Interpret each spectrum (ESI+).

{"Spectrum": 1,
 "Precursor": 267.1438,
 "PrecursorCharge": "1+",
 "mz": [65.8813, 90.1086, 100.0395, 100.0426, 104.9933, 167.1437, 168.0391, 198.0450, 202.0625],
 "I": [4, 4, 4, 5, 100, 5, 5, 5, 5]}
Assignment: Likely formula C10H20N4O3 ([M+Na]+, ion C10H20N4NaO3+). Class: Carboxylic acids and derivatives. This ion alone may not settle the call. RT = 91 s

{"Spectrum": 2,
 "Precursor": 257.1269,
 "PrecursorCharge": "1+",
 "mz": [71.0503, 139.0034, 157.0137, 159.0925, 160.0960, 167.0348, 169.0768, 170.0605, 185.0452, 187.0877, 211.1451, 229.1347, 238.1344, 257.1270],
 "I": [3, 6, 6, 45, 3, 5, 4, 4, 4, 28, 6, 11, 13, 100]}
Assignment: Small ions: 159.0925 C10H11N2+. RT = 462 s

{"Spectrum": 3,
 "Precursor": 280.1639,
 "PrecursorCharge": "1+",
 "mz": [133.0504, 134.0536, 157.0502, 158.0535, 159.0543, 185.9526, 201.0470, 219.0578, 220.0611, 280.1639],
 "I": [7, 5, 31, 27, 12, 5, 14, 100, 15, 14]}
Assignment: Unassigned. RT = 91 s

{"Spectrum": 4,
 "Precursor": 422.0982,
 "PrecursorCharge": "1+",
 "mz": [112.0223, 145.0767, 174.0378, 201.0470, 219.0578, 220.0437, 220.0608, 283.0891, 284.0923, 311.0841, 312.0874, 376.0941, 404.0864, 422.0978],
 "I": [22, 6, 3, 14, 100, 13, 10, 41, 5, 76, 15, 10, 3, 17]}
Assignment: Precursor loses CH2O2 to 376.0941. Small ions: 145.0767 C9H9N2+. RT = 450 s

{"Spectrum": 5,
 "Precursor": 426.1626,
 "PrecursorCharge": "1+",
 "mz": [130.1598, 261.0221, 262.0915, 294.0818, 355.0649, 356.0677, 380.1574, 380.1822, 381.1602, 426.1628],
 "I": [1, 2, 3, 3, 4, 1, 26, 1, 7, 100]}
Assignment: Precursor loses CH2O2 to 380.1574. Formula candidates: C27H25NO2P+, score 0.13. RT = 502 s

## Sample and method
Source: Homo sapiens
Acquired on: Q Exactive
Study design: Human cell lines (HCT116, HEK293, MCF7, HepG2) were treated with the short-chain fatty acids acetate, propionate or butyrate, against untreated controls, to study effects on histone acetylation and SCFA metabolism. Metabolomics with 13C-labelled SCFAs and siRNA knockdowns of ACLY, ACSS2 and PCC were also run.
Material: cultured cells
Study: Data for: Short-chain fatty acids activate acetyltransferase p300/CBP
